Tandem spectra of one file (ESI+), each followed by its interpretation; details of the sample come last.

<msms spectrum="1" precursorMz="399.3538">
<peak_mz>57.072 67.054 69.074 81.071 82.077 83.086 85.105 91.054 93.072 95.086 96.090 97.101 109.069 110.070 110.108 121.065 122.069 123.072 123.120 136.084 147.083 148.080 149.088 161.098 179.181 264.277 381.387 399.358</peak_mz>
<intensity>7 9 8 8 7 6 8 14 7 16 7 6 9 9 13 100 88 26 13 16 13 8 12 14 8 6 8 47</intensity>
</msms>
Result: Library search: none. Formula: undetermined. By mass alone: 95.086 C7H11+, 83.086 C6H11+, 81.071 C6H9+. Elutes at 611 s.

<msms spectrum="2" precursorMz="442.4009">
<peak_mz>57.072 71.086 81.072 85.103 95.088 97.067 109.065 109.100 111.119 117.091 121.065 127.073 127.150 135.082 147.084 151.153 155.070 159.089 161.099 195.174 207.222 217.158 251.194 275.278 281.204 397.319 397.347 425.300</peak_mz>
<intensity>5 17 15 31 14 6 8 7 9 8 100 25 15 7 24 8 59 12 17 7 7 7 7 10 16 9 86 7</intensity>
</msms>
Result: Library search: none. Formula candidates: C25H52N3O3+ (score 0.21, explains 50%). By mass alone: 71.086 C5H11+. Elutes at 611 s.

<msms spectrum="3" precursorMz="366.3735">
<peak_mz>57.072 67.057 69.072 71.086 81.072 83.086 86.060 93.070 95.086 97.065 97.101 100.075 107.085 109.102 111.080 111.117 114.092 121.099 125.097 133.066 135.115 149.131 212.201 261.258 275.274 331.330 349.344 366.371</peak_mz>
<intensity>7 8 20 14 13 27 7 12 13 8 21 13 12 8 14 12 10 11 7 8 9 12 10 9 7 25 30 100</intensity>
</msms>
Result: Peaks explained: 97.101 C7H13+, 83.086 C6H11+. Ion formula C24H48NO+; adduct and structure open. Class: Fatty Acyls. Elutes at 612 s.

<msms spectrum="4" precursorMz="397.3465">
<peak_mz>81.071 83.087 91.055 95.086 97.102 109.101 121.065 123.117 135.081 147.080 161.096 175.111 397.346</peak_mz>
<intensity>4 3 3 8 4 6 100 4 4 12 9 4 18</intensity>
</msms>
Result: Fragments: 161.096 C11H13O+, 147.080 C10H11O+, 135.081 C9H11O+, 121.065 C8H9O+, 109.101 C8H13+, 95.086 C7H11+. Likely formula C28H44O ([M+H]+, ion C28H45O+). Elutes at 612 s.
Possible structures for C28H44O [M+H]+ (probability): CC(C)C(C)CCC(C)C1CCC2C3CCC4=CC(=O)C=CC4(C)C3CCC12C (in silico): 10%; CCC(CCC(C)C1CCC2C1CCC1C2CCC2=CC(=O)C=CC21C)C(C)C: 6%; not listed: 84%

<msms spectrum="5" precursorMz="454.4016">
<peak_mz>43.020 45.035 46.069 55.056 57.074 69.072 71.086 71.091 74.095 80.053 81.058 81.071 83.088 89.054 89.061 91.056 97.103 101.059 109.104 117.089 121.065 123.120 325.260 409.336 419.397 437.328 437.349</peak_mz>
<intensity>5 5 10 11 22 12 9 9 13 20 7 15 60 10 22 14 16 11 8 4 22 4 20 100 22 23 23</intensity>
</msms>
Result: Best ion formula, uncertain: C31H52NO+. A better scan would help confirm this. Some main peaks are unassigned, so the spectrum may be mixed. Elutes at 613 s.

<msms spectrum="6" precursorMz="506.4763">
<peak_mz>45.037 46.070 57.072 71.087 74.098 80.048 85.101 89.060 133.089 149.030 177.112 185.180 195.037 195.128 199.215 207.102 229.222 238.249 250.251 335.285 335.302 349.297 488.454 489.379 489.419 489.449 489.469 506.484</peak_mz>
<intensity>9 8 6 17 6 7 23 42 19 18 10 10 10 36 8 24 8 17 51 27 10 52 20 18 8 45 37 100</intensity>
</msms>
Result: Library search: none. Formula: undetermined. Mass differences fit NH3 to 489.449. By mass alone: 89.060 C4H9O2+, 85.101 C6H13+, 71.087 C5H11+. Commonly read as 89.060 (polyethylene glycol unit), though other structures fit. Elutes at 613 s.

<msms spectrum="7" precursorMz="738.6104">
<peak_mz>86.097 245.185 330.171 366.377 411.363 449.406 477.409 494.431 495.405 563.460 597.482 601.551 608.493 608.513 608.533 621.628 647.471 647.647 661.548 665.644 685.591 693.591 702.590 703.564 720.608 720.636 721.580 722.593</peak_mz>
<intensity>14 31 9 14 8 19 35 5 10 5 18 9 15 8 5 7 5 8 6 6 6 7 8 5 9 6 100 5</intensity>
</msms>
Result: Likely formula C41H76N4O6 ([M+NH4]+, ion C41H80N5O6+). A better scan would help confirm this. Elutes at 614 s.
Possible structures for C41H76N4O6 [M+NH4]+ (probability): CC(C)CCCCCCCCCCCC1CC(=O)NC(CC(C)C)C(=O)NC(CC(C)C)C(=O)NC(CC(C)C)C(=O)NC(CC(C)C)C(=O)O1 (in silico): 5%; CCCCCCCCCCCCCCC1CC(=O)NC(CC(C)C)C(=O)NC(CC(C)C)C(=O)NC(CC(C)C)C(=O)NC(CC(C)C)C(=O)O1 (in silico): 5%; not listed: 90%

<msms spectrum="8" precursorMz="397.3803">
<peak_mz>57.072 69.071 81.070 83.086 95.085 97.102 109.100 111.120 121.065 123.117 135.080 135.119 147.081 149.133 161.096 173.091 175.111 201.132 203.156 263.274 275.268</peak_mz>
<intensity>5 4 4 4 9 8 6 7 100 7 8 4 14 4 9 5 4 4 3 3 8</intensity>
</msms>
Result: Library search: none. Formula candidates: C24H49N2O2+ (score 0.22, explains 76%). By mass alone: 97.102 C7H13+. Elutes at 615 s.

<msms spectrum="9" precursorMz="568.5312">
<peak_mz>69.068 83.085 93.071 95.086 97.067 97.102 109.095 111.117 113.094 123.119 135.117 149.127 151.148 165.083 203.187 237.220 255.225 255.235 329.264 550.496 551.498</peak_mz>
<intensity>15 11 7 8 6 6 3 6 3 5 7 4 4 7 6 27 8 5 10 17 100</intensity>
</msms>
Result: Best ion formula, uncertain: C35H70NO4+. Elutes at 615 s.

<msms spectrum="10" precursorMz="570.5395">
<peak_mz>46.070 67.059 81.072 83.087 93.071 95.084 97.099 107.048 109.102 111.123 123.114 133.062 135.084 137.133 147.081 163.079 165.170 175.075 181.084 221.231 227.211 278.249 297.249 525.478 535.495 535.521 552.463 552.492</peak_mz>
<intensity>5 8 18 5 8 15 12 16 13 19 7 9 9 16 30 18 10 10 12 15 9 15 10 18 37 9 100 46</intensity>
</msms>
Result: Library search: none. Formula: undetermined. Mass differences fit C2H7N to 525.478. By mass alone: 137.133 C10H17+, 109.102 C8H13+, 93.071 C7H9+. Elutes at 615 s.

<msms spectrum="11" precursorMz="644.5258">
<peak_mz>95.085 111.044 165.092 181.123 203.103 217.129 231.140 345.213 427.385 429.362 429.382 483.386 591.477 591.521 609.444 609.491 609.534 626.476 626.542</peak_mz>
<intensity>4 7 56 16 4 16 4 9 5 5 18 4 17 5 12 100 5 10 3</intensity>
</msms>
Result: Likely formula C40H66O5 ([M+NH4]+, ion C40H70NO5+). Class: Prenol lipids. Elutes at 615 s.

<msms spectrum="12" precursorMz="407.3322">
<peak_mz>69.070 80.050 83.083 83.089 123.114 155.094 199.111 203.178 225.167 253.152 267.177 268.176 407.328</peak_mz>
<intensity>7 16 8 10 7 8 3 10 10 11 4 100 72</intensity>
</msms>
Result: Best ion formula, uncertain: C29H43O+. A better scan would help confirm this. Some main peaks are unassigned, so the spectrum may be mixed. Elutes at 616 s.

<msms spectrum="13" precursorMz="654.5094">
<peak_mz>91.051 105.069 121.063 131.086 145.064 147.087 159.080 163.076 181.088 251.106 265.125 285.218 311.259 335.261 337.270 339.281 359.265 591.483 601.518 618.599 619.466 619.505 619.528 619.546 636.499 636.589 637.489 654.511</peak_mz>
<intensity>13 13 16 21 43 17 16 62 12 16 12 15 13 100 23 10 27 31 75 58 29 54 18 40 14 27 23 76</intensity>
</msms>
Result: Peaks explained: 637.489 C41H65O5+, 591.483 C40H63O3+, 163.076 C10H11O2+, 159.080 C11H11O+, 145.064 C10H9O+, 131.086 C10H11+. Best ion formula, uncertain: C41H68NO5+. Elutes at 616 s.

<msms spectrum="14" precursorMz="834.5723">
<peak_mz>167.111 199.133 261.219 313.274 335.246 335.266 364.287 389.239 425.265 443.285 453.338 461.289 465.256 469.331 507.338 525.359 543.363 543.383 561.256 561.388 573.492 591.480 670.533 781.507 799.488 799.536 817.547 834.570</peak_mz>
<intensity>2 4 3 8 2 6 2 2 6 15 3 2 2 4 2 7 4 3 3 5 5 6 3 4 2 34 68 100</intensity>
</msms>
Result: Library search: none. Formula: undetermined. Mass differences fit NH3 to 817.547, H2O + NH3 to 799.536. Elutes at 616 s.

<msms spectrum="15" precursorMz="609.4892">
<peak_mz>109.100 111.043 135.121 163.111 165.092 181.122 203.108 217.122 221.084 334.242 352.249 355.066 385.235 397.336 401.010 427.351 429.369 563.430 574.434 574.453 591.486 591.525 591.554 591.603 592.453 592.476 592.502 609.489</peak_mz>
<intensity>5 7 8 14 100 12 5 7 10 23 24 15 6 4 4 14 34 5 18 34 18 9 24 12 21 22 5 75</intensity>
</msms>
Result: Ion formula C40H65O4+; adduct and structure open. A better scan would help confirm this. Elutes at 617 s.

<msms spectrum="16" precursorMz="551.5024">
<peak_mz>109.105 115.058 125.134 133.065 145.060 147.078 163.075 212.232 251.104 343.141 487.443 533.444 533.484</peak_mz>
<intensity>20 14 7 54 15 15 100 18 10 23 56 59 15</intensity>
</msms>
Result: Best ion formula, uncertain: C35H67O4+. A better scan would help confirm this. Elutes at 617 s.

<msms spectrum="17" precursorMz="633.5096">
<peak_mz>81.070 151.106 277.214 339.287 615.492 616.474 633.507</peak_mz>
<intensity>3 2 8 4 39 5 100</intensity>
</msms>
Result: Best ion formula, uncertain: C39H69O6+. Another ion of the same compound would help confirm this. Elutes at 617 s.

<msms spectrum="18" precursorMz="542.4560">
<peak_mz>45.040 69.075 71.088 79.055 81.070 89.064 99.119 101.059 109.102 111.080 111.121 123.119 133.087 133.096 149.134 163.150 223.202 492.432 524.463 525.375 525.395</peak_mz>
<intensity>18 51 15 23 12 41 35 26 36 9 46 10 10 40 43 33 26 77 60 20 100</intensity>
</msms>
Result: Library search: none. Formula: undetermined. By mass alone: 149.134 C11H17+, 133.096 C5H13N2O2+, 109.102 C8H13+. Elutes at 618 s.

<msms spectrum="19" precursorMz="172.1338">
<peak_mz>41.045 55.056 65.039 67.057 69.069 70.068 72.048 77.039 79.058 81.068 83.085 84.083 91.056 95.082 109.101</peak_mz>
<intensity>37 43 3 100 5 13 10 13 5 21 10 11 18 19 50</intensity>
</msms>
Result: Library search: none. Formula: undetermined. By mass alone: 83.085 C6H11+. Elutes at 620 s.

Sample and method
Source given for the study: unidentified soil organisms
Acquired on: TripleTOF 5600
Material: soil
Method: positive mode, TripleTOF 5600
Title: Nitrogen deposition soil samples
Keywords: untargeted soil metabolomics
MassIVE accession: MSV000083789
